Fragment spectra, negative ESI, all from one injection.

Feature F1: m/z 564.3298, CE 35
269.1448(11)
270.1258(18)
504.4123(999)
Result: Ion formula C27H51NO9P-; adduct and structure open. This scan alone may not settle the call. Much of the strong signal is not assigned to this ion. RT 4950 s.

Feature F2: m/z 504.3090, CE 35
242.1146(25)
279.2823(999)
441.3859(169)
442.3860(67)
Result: Tentative composition C25H47NO7P-. Another ion of the same compound would help confirm this. RT 4965 s.

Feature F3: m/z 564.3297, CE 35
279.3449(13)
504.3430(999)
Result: Tentative composition C27H51NO9P-. This scan alone may not settle the call. RT 4982 s.

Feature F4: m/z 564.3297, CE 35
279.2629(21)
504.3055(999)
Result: Tentative composition C27H51NO9P-. This scan alone may not settle the call. RT 4985 s.

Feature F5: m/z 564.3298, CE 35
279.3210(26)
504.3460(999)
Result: Tentative composition C27H51NO9P-. This scan alone may not settle the call. Estimated probability 0.89. RT 4987 s.

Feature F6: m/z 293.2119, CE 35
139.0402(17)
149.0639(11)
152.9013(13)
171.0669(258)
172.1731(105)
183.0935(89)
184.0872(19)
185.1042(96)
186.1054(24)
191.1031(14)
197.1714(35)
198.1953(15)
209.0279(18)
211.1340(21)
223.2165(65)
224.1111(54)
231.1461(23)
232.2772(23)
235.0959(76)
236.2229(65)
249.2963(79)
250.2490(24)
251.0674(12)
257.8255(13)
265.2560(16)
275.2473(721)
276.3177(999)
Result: Tentative composition C18H29O3-. This scan alone may not settle the call. Much of the strong signal is not assigned to this ion. RT 4988 s.

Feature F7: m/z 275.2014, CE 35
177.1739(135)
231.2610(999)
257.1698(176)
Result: Ion formula C18H27O2-; adduct and structure open. This scan alone may not settle the call. Much of the strong signal is not assigned to this ion. RT 4993 s.

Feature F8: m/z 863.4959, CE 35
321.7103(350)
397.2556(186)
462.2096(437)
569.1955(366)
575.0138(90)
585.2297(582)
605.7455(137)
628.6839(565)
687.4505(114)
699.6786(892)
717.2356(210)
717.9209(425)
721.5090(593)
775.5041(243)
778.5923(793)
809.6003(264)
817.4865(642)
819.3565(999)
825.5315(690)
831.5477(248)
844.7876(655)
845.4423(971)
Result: Tentative composition C50H71O12-. Another ion of the same compound would help confirm this. Much of the strong signal is not assigned to this ion. RT 4996 s.

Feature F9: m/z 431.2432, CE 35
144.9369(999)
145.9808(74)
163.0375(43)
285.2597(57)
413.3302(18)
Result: Ion formula C25H35O6-; adduct and structure open. This scan alone may not settle the call. Much of the strong signal is not assigned to this ion. RT 4997 s.

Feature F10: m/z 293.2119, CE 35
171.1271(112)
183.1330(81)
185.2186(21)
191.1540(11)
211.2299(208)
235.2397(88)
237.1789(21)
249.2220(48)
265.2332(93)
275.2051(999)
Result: Tentative composition C18H29O3-. This scan alone may not settle the call. RT 5009 s.

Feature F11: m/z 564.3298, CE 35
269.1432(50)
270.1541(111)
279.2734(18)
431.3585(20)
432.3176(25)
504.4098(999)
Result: Tentative composition C27H51NO9P-. This scan alone may not settle the call. Much of the strong signal is not assigned to this ion. RT 5020 s.

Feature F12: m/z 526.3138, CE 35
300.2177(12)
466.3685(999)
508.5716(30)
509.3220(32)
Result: Tentative composition C24H49NO9P-. This scan alone may not settle the call. Much of the strong signal is not assigned to this ion. RT 5020 s.

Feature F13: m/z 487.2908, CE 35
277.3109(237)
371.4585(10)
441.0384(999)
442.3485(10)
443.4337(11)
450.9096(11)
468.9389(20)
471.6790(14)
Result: Ion formula C25H43O9-; adduct and structure open. This scan alone may not settle the call. Much of the strong signal is not assigned to this ion. RT 5028 s.

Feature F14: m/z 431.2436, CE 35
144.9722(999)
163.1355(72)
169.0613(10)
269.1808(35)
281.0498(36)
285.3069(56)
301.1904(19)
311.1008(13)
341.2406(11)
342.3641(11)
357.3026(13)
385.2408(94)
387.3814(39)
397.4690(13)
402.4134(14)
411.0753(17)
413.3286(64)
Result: Tentative composition C25H35O6-. This scan alone may not settle the call. Much of the strong signal is not assigned to this ion. RT 5028 s.

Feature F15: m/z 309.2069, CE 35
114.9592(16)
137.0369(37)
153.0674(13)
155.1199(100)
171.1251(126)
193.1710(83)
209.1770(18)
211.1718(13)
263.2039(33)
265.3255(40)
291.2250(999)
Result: Tentative composition C18H29O4-. This scan alone may not settle the call. Much of the strong signal is not assigned to this ion. RT 5031 s.

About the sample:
Listed for the study as a whole: Petroselinum crispum, blank sample
Mass spectrometer: LTQ-FT (Thermo Fisher Scientific)
Sample metadata: organism: Petroselinum crispum; cultivar: Paramount; tissue: shoot; treatment: cultivation shelf grown
Dataset: LC-MS analysis of parsley
